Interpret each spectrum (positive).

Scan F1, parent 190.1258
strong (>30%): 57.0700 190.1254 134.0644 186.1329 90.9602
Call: The ion is C9H20NOS+. Retention time: 667 s. Collision energy 50.

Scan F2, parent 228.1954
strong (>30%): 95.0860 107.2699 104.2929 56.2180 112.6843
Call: The ion is C13H26NO2+. This scan alone may not settle the call. Much of the strong signal is not assigned to this ion. Retention time: 666 s. Collision energy 50.

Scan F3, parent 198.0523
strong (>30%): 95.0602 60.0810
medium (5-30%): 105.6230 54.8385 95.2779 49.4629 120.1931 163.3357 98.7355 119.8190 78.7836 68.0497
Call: Best ion formula, uncertain: C5H13NO5P+. This ion alone may not settle the call. Much of the strong signal is not assigned to this ion. The spectrum may be mixed. Retention time: 667 s. Collision energy 50.

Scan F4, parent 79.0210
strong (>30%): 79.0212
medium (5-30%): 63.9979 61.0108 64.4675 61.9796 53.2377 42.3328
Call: Ion C2H7OS+, likely [M+H]+ of C2H6OS; structure open. (p = 0.77). Retention time: 666 s. Collision energy 50.
Chance of each structure for C2H6OS [M+H]+: Dimethyl sulfoxide, C[S+](C)[O-] (0.10) | 2-Mercaptoethanol, OCCS (0.03) | something else (0.87)
Peaks: 61.0108 C2H5S+ (loss of H2O) | 79.0212 C2H7OS+ (precursor)

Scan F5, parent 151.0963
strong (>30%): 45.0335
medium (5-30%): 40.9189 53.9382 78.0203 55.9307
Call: Ion C6H15O4+, likely [M+H]+ of C6H14O4; structure open. Much of the strong signal is not assigned to this ion. Retention time: 668 s. Collision energy 50.

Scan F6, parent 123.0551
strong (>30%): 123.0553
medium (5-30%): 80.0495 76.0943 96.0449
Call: Ion C6H7N2O+, likely [M+H]+ of C6H6N2O; structure open. (p = 0.84). Retention time: 667 s. Collision energy 50.
Chance of each structure for C6H6N2O [M+H]+: Nicotinamide, NC(=O)c1cccnc1 (0.49) | Isonicotinamide, NC(=O)c1ccncc1 (0.13) | CC1=NNC(=O)C12C=C2 (in silico) (0.04) | something else (0.34)
Peaks: 80.0495 C5H6N+ (loss of HNCO) | 96.0449 C5H6NO+ (loss of HCN) | 123.0553 C6H7N2O+ (precursor)

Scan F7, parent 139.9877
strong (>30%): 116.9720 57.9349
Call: Likely inorganic or metal-containing ion. This scan alone may not settle the call. (p = 0.78). Retention time: 668 s. Collision energy 50.

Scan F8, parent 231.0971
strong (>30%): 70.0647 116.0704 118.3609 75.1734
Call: The ion is C9H15N2O5+. Likely class: Carboxylic acids and derivatives. (p = 0.99). Retention time: 667 s. Collision energy 50.
Chance of each structure for C9H14N2O5 [M+H]+: Aspartyl-proline, NC(CC(=O)O)C(=O)N1CCCC1C(=O)O (0.13) | something else (0.87)
Peaks: 70.0647 C4H8N+ | 116.0704 C5H10NO2+

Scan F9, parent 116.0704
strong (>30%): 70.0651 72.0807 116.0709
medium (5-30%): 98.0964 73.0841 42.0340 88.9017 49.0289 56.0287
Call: Likely Proline, O=C(O)C1CCCN1 or a close isomer (C5H9NO2, [M+H]+). Likely class: Carboxylic acids and derivatives. (p = 0.79) The spectrum may be mixed. Retention time: 666 s. Collision energy 50.
Chance of each structure for C5H9NO2 [M+H]+: Proline, O=C(O)C1CCCN1 (0.45) | something else (0.55)
Peaks: 42.0340 C2H4N+ (loss of C3H6O2) | 49.0289 CH5O2+ (loss of C4H5N) | 70.0651 C4H8N+ (loss of CH2O2) | 72.0807 C4H10N+ (loss of CO2) | 116.0709 C5H10NO2+ (precursor)

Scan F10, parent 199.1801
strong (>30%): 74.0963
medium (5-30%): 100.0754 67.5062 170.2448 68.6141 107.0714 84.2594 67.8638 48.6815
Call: Ion C11H23N2O+, likely [M+H]+ of C11H22N2O; structure open. Much of the strong signal is not assigned to this ion. Retention time: 665 s. Collision energy 50.

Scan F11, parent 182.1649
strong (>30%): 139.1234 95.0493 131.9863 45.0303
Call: Best ion formula, uncertain: C10H20N3+. Much of the strong signal is not assigned to this ion. Retention time: 666 s. Collision energy 50.

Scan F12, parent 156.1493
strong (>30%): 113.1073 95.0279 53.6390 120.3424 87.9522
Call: Ion C8H18N3+, likely [M+H]+ of C8H17N3; structure open. Much of the strong signal is not assigned to this ion. Retention time: 667 s. Collision energy 50.

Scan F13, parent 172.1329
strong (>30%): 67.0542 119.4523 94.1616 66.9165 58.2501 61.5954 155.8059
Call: The ion is C9H18NO2+. Much of the strong signal is not assigned to this ion. Retention time: 666 s. Collision energy 50.

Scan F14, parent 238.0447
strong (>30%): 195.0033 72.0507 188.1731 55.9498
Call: Tentatively glycerol-3-phosphoethanolamine, NCCOP(=O)(O)OCC(O)CO (C5H14NO6P, [M+Na]+). Much of the strong signal is not assigned to this ion. Retention time: 666 s. Collision energy 50.

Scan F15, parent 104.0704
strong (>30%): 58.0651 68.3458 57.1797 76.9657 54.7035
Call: The ion is C4H10NO2+. This scan alone may not settle the call. Retention time: 667 s. Collision energy 50.

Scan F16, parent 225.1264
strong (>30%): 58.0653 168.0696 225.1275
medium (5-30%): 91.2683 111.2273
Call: The ion is C8H21N2O3S+. Likely class: Organic sulfonic acids and derivatives. (p = 1.00). Retention time: 666 s. Collision energy 50.
Chance of each structure for C8H21N2O3S [M]+: 3-aminopropyl-dimethyl-(3-sulfopropyl)azanium, C[N+](C)(CCCN)CCCS(=O)(=O)O (0.30) | something else (0.70)
Peaks: 58.0653 C3H8N+ | 168.0696 C5H14NO3S+ (loss of C3H7N) | 225.1275 C8H21N2O3S+ (precursor)

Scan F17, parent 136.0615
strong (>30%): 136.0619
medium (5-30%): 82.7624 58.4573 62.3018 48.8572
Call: The ion is C5H6N5+. This scan alone may not settle the call. Retention time: 668 s. Collision energy 50.

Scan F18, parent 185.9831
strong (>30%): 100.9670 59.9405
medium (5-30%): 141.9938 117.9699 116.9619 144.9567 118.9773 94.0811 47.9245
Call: Likely inorganic or metal-containing ion. (p = 0.80). Retention time: 668 s. Collision energy 50.

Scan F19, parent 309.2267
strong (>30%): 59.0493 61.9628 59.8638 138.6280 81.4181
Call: Best ion formula, uncertain: C15H33O6+. This scan alone may not settle the call. Much of the strong signal is not assigned to this ion. Retention time: 668 s. Collision energy 50.

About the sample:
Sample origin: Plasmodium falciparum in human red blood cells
Mass spectrometer: Thermo Orbitrap Exploris 240
Health: infected
Dose: 41 µM
Material: red blood cells
Strain: PfD7-GFP
Time: 8 h
Run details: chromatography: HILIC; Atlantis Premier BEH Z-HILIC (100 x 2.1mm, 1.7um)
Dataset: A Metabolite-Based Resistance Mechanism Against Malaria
